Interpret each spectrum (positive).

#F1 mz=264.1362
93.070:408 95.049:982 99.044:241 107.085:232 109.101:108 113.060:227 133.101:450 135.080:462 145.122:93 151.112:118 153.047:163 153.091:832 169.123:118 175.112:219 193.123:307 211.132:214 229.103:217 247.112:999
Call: Best ion formula, uncertain: C12H23ClNO3+. Elutes at 395 s.
Assigned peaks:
  169.123 C10H17O2+ (loss of C2H6ClNO)
  153.091 C9H13O2+ (loss of C3H10ClNO)
  153.047 C9H10Cl+ (loss of C3H13NO3)
  151.112 C10H15O+ (loss of C2H8ClNO2)
  145.122 C8H17O2+ (loss of C4H6ClNO)
  135.080 C9H11O+ (loss of C3H12ClNO2)
  133.101 C10H13+ (loss of C2H10ClNO3)
  113.060 C6H9O2+ (loss of C6H14ClNO)
  109.101 C8H13+ (loss of C4H10ClNO3)
  107.085 C8H11+ (loss of C4H12ClNO3)
  99.044 C5H7O2+ (loss of C7H16ClNO)
  95.049 C6H7O+ (loss of C6H16ClNO2)
  93.070 C7H9+ (loss of C5H14ClNO3)

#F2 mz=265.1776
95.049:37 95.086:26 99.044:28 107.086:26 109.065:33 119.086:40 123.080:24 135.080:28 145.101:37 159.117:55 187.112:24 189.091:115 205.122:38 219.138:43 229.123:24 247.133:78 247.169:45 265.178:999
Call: Low-mass fragments fit 135.080 C9H11O+, 99.044 C5H7O2+, 95.086 C7H11+. No formula scored well. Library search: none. Elutes at 396 s.

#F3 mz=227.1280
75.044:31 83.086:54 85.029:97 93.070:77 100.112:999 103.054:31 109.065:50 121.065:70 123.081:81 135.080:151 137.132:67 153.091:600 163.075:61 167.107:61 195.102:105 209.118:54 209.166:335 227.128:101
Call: Likely formula C12H18O4 ([M+H]+, ion C12H19O4+). Elutes at 398 s.

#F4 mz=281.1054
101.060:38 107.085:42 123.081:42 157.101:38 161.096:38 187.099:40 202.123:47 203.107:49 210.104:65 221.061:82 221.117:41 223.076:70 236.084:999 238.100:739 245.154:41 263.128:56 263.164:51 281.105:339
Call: Best ion formula, uncertain: C14H18ClN2O2+. Elutes at 399 s.
Assigned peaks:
  281.105 C14H18ClN2O2+ (precursor)
  238.100 C13H17ClNO+ (loss of HNCO)
  236.084 C13H15ClNO+ (loss of CH3NO)
  210.104 C12H17ClN+ (loss of C2HNO2)
  203.107 C13H15O2+ (loss of CH3ClN2)
  202.123 C13H16NO+ (loss of CH2ClNO)
  123.081 C8H11O+ (loss of C6H7ClN2O)
  107.085 C8H11+ (loss of C6H7ClN2O2)

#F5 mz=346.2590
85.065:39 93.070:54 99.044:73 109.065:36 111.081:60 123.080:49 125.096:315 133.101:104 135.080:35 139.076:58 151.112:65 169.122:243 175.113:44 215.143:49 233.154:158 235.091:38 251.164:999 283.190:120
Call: Likely formula C18H32O5 ([M+NH4]+, ion C18H36NO5+). Elutes at 403 s.
Assigned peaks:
  283.190 C16H27O4+ (loss of C2H9NO)
  251.164 C15H23O3+ (loss of C3H13NO2)
  233.154 C15H21O2+ (loss of C3H15NO3)
  215.143 C15H19O+ (loss of C3H17NO4)
  175.113 C12H15O+ (loss of C6H21NO4)
  169.122 C10H17O2+ (loss of C8H19NO3)
  151.112 C10H15O+ (loss of C8H21NO4)
  139.076 C8H11O2+
  133.101 C10H13+
  125.096 C8H13O+
  123.080 C8H11O+
  111.081 C7H11O+
  99.044 C5H7O2+
  93.070 C7H9+

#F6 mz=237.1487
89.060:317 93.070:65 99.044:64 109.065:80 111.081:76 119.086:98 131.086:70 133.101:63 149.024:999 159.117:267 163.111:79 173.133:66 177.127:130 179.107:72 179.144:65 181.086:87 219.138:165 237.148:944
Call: Likely formula C14H20O3 ([M+H]+, ion C14H21O3+). Elutes at 403 s.

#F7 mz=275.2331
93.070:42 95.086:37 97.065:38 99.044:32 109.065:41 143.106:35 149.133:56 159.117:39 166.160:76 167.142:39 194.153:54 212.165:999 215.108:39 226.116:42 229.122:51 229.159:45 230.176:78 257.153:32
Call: Likely formula C14H27NO3 ([M+NH4]+, ion C14H31N2O3+). Elutes at 404 s.
Assigned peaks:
  230.176 C12H24NO3+ (loss of C2H7N)
  212.165 C12H22NO2+ (loss of C2H9NO)
  166.160 C11H20N+ (loss of C3H11NO3)
  149.133 C11H17+ (loss of C3H14N2O3)
  109.065 C7H9O+ (loss of C7H22N2O2)
  93.070 C7H9+ (loss of C7H22N2O3)
Possible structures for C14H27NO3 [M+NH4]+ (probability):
  12-(dimethylamino)-12-oxododecanoic acid, CN(C)C(=O)CCCCCCCCCCC(=O)O 24%
  12-(ethylamino)-12-oxododecanoic acid, CCNC(=O)CCCCCCCCCCC(=O)O 21%
  N-Lauroylglycine, CCCCCCCCCCCC(=O)NCC(=O)O 3%
  other 52%

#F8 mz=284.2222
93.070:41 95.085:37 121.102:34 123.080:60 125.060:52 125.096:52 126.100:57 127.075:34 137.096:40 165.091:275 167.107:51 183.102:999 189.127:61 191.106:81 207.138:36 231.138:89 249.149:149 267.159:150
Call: Best ion formula, uncertain: C16H30NO3+. Elutes at 410 s.
Assigned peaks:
  189.127 C13H17O+ (loss of C3H13NO2)
  183.102 C10H15O3+ (loss of C6H15N)
  167.107 C10H15O2+ (loss of C6H15NO)
  125.096 C8H13O+ (loss of C8H17NO2)
  125.060 C7H9O2+ (loss of C9H21NO)
  123.080 C8H11O+ (loss of C8H19NO2)
  93.070 C7H9+ (loss of C9H21NO3)

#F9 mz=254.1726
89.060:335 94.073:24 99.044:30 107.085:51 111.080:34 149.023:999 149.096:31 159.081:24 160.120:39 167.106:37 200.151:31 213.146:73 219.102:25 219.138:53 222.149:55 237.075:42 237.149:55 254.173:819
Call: Low-mass fragments fit 89.060 C4H9O2+. Commonly read as 89.060 (polyethylene glycol unit), though other structures fit. No formula scored well. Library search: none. Elutes at 412 s.

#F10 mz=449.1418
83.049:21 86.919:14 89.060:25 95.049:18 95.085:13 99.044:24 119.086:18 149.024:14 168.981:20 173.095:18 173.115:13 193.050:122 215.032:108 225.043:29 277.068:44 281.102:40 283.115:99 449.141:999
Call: Likely formula C20H26O10 ([M+Na]+, ion C20H26NaO10+). Elutes at 413 s.
Assigned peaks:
  449.141 C20H26NaO10+ (precursor)
  283.115 C12H20NaO6+ (loss of C8H6O4)
  281.102 C14H17O6+ (loss of C6H9NaO4)
  277.068 C12H14NaO6+ (loss of C8H12O4)
  215.032 C10H8NaO4+
  193.050 C10H9O4+
  173.095 C12H13O+
  149.024 C8H5O3+
  119.086 C9H11+
  99.044 C5H7O2+
  95.085 C7H11+
  95.049 C6H7O+
  89.060 C4H9O2+
  83.049 C5H7O+
Possible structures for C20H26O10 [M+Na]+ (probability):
  O=C(O)CCCCC(=O)OCCOCCOCCOC(=O)c1ccc(C(=O)O)cc1 (in silico) 12%
  other 88%

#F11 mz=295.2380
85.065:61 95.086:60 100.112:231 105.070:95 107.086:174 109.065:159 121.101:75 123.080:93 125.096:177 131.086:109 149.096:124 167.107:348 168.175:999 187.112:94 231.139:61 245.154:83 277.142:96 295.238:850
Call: Best ion formula, uncertain: C17H31N2O2+. Elutes at 413 s.
Assigned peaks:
  295.238 C17H31N2O2+ (precursor)
  168.175 C11H22N+ (loss of C6H9NO2)
  167.107 C10H15O2+ (loss of C7H16N2)
  149.096 C10H13O+ (loss of C7H18N2O)
  131.086 C10H11+ (loss of C7H20N2O2)
  125.096 C8H13O+ (loss of C9H18N2O)
  123.080 C8H11O+ (loss of C9H20N2O)
  121.101 C9H13+ (loss of C8H18N2O2)
  109.065 C7H9O+ (loss of C10H22N2O)
  107.086 C8H11+ (loss of C9H20N2O2)
  105.070 C8H9+ (loss of C9H22N2O2)
  100.112 C6H14N+ (loss of C11H17NO2)
  95.086 C7H11+
  85.065 C5H9O+

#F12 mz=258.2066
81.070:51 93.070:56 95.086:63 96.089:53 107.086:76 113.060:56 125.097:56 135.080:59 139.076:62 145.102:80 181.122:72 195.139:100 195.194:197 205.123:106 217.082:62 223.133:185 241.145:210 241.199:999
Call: Best ion formula, uncertain: C14H28NO3+. Much of the strong signal is not assigned to this ion. Elutes at 418 s.

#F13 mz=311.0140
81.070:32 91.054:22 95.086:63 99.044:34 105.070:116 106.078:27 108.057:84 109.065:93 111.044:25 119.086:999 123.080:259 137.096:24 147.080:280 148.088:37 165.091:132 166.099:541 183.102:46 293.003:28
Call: Low-mass fragments fit 109.065 C7H9O+, 105.070 C8H9+, 95.086 C7H11+. No formula scored well. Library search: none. Elutes at 421 s.

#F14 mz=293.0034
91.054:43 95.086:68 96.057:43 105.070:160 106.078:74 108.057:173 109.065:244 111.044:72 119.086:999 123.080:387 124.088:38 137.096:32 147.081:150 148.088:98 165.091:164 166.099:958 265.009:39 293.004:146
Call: No formula scored well. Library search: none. Elutes at 421 s.

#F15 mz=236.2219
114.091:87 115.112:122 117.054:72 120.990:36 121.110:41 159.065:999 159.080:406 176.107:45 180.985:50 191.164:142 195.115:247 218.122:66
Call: Precursor loses C2H7N to 191.164. No formula scored well. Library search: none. Elutes at 424 s.

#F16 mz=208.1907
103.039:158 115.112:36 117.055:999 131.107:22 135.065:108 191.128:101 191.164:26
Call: Best ion formula, uncertain: C10H26NO3+. A better scan would help confirm this. Much of the strong signal is not assigned to this ion. Elutes at 425 s.

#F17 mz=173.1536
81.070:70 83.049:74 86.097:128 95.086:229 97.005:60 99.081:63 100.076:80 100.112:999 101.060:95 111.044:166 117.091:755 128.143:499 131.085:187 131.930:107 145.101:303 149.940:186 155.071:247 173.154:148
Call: Precursor loses C4H8 to 117.091. Low-mass fragments fit 128.143 C8H18N+, 117.091 C6H13O2+, 101.060 C5H9O2+, 100.112 C6H14N+, 100.076 C5H10NO+, 99.081 C6H11O+. No formula scored well. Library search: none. Elutes at 425 s.

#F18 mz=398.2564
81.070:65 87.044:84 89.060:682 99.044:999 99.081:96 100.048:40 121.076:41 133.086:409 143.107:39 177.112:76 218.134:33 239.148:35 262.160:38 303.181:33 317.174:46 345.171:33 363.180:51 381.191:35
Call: Low-mass fragments fit 133.086 C6H13O3+, 99.081 C6H11O+, 99.044 C5H7O2+, 89.060 C4H9O2+, 87.044 C4H7O2+, 81.070 C6H9+. Commonly read as 133.086 (polyethylene glycol unit), 89.060 (polyethylene glycol unit), though other structures fit. No formula scored well. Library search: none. Elutes at 426 s.

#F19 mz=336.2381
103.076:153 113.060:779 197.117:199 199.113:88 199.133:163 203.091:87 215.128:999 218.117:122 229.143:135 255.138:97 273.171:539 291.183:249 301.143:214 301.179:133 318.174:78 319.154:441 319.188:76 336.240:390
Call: Best ion formula, uncertain: C16H34NO6+. A better scan would help confirm this. Elutes at 427 s.

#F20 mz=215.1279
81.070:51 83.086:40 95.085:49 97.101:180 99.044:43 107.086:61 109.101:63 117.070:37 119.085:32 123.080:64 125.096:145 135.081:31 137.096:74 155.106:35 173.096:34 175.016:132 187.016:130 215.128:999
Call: Likely formula C11H18O4 ([M+H]+, ion C11H19O4+). Elutes at 429 s.
Assigned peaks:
  215.128 C11H19O4+ (precursor)
  155.106 C9H15O2+ (loss of C2H4O2)
  137.096 C9H13O+ (loss of C2H6O3)
  135.081 C9H11O+ (loss of C2H8O3)
  125.096 C8H13O+ (loss of C3H6O3)
  123.080 C8H11O+ (loss of C3H8O3)
  119.085 C9H11+ (loss of C2H8O4)
  117.070 C9H9+ (loss of C2H10O4)
  109.101 C8H13+ (loss of C3H6O4)
  107.086 C8H11+ (loss of C3H8O4)
  99.044 C5H7O2+ (loss of C6H12O2)
  97.101 C7H13+ (loss of C4H6O4)
  95.085 C7H11+ (loss of C4H8O4)
  83.086 C6H11+ (loss of C5H8O4)
  81.070 C6H9+ (loss of C5H10O4)

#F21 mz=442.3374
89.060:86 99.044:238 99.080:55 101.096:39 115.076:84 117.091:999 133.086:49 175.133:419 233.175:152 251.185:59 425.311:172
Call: [M+NH4]+ of C21H44O8, probably PPG (7), CC(O)COC(C)COC(C)COC(C)COC(C)COC(C)COC(C)CO. Elutes at 429 s.
Assigned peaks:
  425.311 C21H45O8+ (loss of NH3)
  251.185 C12H27O5+ (loss of C9H21NO3)
  233.175 C12H25O4+
  175.133 C9H19O3+
  133.086 C6H13O3+
  117.091 C6H13O2+
  115.076 C6H11O2+
  99.080 C6H11O+
  99.044 C5H7O2+
  89.060 C4H9O2+ from *COC(C)CO
Possible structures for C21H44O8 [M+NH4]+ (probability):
  PPG (7), CC(O)COC(C)COC(C)COC(C)COC(C)COC(C)COC(C)CO 75%
  CC(O)COCC(C)OCC(C)OCC(C)OCC(C)OCC(C)OCC(C)O 4%
  other 21%

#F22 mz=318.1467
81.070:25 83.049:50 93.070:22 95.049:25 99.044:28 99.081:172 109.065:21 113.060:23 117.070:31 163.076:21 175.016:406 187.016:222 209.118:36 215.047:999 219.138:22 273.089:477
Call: Precursor loses C2H7N to 273.089. Candidate ion formulas, none certain: C14H25NO5P+ 0.56. If right, neutral C14H24NO5P, [M+H]+. Under C14H25NO5P+: peaks explained: 273.089 C12H18O5P+, 215.047 C9H12O4P+, 187.016 C7H8O4P+, 175.016 C6H8O4P+, 99.081 C6H11O+, 83.049 C5H7O+. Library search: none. Elutes at 431 s.

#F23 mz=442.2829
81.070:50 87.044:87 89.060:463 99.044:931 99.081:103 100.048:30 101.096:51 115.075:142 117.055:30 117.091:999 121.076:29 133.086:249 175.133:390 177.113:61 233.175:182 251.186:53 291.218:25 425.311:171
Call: Low-mass fragments fit 133.086 C6H13O3+, 117.091 C6H13O2+, 115.075 C6H11O2+, 101.096 C6H13O+, 99.081 C6H11O+, 99.044 C5H7O2+, 89.060 C4H9O2+, 87.044 C4H7O2+, 81.070 C6H9+. Commonly read as 133.086 (polyethylene glycol unit), 89.060 (polyethylene glycol unit), though other structures fit. Candidate ion formulas, none certain: C20H44NO7S+ 0.08. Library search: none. Elutes at 433 s.

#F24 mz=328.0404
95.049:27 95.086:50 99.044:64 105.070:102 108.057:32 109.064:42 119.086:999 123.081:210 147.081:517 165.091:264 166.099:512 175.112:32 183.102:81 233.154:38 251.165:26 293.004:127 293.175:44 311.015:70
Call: Precursor loses H2O + NH3 to 293.004. Low-mass fragments fit 123.081 C8H11O+, 119.086 C9H11+, 105.070 C8H9+, 99.044 C5H7O2+. Candidate ion formulas, none certain: C14H15ClNO4S+ 0.44. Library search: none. Elutes at 435 s.

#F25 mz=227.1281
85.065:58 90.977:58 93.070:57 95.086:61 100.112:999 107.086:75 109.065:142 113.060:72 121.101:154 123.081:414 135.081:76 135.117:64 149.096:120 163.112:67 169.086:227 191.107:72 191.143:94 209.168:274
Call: Likely formula C12H18O4 ([M+H]+, ion C12H19O4+). Elutes at 441 s.

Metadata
Source given for the study: environmental samples
Mass spectrometer: Q Exactive
This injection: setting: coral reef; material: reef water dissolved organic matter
Study: Moorea2021 Diel PearlJam Recharge
